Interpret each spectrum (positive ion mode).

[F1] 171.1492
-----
55.0546,3
72.0446,69 "C3H6NO+ loss of C6H13N"
72.9373,46
83.0857,18 "C6H11+ loss of C3H8N2O"
88.9320,13
89.0709,83 "C3H9N2O+ loss of C6H10"
90.9477,15
92.0495,12 "C6H6N+ loss of C3H13NO"
93.0573,4
99.9481,6
106.9425,7
108.9580,3
116.9713,21
124.9525,3
128.9504,3
139.9877,4
147.9693,21
148.9767,6
171.1492,100 "C9H19N2O+ precursor"
-----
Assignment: Tentatively 3-Cyclohexyl-1,1-dimethylurea, CN(C)C(=O)NC1CCCCC1 (C9H18N2O, [M+H]+). Estimated probability 0.58. Observed at 568 s.
Chance of each structure for C9H18N2O [M+H]+: 3-Cyclohexyl-1,1-dimethylurea, CN(C)C(=O)NC1CCCCC1: 0.58 | something else: 0.42

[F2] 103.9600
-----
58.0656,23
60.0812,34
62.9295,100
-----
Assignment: Reads as inorganic or metal-containing ion. A better scan would help confirm this. Estimated probability 0.78. Observed at 559 s.

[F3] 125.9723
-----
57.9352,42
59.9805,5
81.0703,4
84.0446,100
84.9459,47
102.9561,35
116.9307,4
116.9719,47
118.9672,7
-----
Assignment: Reads as inorganic or metal-containing ion. Estimated probability 0.80. Observed at 564 s.

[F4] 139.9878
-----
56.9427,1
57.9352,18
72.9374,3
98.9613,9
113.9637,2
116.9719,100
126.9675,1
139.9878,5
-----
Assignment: Reads as inorganic or metal-containing ion. Estimated probability 0.80. Observed at 554 s.

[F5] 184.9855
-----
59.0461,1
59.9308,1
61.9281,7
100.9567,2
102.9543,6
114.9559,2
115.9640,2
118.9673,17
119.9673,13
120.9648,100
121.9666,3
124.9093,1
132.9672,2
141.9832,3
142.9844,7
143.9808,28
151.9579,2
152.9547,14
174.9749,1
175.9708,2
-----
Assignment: Reads as inorganic or metal-containing ion. Estimated probability 0.80. Observed at 576 s.

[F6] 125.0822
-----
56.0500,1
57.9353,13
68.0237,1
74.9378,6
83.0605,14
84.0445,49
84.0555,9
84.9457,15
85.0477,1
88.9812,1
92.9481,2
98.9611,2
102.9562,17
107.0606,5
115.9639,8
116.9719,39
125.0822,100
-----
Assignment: Not annotated. Observed at 551 s.

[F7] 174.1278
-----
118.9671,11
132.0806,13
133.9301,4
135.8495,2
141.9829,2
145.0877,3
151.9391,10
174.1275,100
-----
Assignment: C12H16N+; most likely C12H15N as [M+H]+. No structure assigned. Observed at 558 s.

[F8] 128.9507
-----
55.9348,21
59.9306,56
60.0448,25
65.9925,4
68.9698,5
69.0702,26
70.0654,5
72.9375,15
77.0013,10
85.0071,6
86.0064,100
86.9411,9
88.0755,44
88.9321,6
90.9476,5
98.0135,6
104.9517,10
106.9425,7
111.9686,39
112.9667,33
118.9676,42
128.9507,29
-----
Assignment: Reads as inorganic or metal-containing ion. A better scan would help confirm this. Estimated probability 0.78. Observed at 548 s.

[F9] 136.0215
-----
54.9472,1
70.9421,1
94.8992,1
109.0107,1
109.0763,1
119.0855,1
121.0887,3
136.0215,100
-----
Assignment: Composition C7H6NS+; not identified further. A better scan would help confirm this. Observed at 546 s.

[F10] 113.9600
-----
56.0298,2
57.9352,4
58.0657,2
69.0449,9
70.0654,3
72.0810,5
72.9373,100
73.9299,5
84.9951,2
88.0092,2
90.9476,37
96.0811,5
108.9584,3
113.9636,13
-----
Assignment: Reads as inorganic or metal-containing ion. Estimated probability 0.80. Observed at 560 s.

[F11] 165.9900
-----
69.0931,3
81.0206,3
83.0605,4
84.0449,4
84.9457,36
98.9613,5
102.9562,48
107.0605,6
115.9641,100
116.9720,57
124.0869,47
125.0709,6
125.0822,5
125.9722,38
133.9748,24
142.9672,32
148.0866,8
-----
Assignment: Reads as inorganic or metal-containing ion. Estimated probability 0.80. Observed at 566 s.

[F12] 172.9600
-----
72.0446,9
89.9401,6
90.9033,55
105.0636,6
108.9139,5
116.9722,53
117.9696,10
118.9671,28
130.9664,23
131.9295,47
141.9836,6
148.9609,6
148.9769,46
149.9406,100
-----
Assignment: Reads as inorganic or metal-containing ion. Estimated probability 0.80. Observed at 550 s.

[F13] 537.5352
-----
141.8977,5
204.0117,5
224.8419,5
281.2938,32
282.2788,100 "C18H36NO+"
283.2835,5
299.3066,11 "C18H39N2O+"
-----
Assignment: [M+H]+ of C34H68N2O2; a weak lead is N-[2-(hexadecanoylamino)ethyl]hexadecanamide, CCCCCCCCCCCCCCCC(=O)NCCNC(=O)CCCCCCCCCCCCCCC or something close to it. Likely class: Fatty Acyls. A better scan would help confirm this. Estimated probability 0.53. Observed at 554 s.
Chance of each structure for C34H68N2O2 [M+H]+: N-[2-(hexadecanoylamino)ethyl]hexadecanamide, CCCCCCCCCCCCCCCC(=O)NCCNC(=O)CCCCCCCCCCCCCCC: 0.53 | something else: 0.47

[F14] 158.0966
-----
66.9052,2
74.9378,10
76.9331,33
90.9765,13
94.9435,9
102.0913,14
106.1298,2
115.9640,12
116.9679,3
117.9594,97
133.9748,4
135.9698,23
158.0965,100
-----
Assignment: Reads as inorganic or metal-containing ion. Estimated probability 0.80. Observed at 552 s.

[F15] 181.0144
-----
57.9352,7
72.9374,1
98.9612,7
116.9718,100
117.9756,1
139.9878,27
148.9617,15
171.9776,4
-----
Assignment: Reads as inorganic or metal-containing ion. Estimated probability 0.80. Observed at 548 s.

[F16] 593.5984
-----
251.2194,3
309.3253,25
310.3096,100 "C20H40NO+"
311.3129,5
327.3374,15 "C20H43N2O+"
328.3416,3
357.3389,3
-----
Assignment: [M+H]+ of C38H76N2O2; probably CCCCCCCCCCCCCCCCCC(=O)NCCNC(=O)CCCCCCCCCCCCCCCCC or a near isomer. Likely class: Fatty Acyls. Estimated probability 0.75. Observed at 572 s.
Chance of each structure for C38H76N2O2 [M+H]+: CCCCCCCCCCCCCCCCCC(=O)NCCNC(=O)CCCCCCCCCCCCCCCCC: 0.75 | something else: 0.25

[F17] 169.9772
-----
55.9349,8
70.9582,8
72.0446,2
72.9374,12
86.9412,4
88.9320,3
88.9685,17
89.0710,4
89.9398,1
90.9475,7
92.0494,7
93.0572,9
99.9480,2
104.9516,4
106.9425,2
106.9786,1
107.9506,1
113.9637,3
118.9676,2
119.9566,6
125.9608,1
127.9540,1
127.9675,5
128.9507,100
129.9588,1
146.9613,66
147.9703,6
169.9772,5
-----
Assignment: Reads as inorganic or metal-containing ion. Estimated probability 0.80. Observed at 547 s.

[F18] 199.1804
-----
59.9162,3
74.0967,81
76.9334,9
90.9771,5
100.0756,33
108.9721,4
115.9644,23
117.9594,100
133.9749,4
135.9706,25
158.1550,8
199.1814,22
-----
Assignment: C11H23N2O+; most likely C11H22N2O as [M+H]+. No structure assigned. Much of the strong signal is not assigned to this ion. Observed at 556 s.

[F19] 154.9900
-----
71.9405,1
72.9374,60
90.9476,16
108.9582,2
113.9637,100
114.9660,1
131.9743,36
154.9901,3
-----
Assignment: Reads as inorganic or metal-containing ion. Estimated probability 0.80. Observed at 560 s.

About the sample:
Species: Mus musculus
Instrument: Q Exactive
Study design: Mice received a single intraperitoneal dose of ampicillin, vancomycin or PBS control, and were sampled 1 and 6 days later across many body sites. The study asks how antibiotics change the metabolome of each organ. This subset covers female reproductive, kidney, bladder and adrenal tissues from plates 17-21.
Run details: sex: female; extract: methanol-water (1:1); method: C18 reverse phase, positive ESI, Q Exactive
Dataset: ABX 3D Mouse Plates 17-21
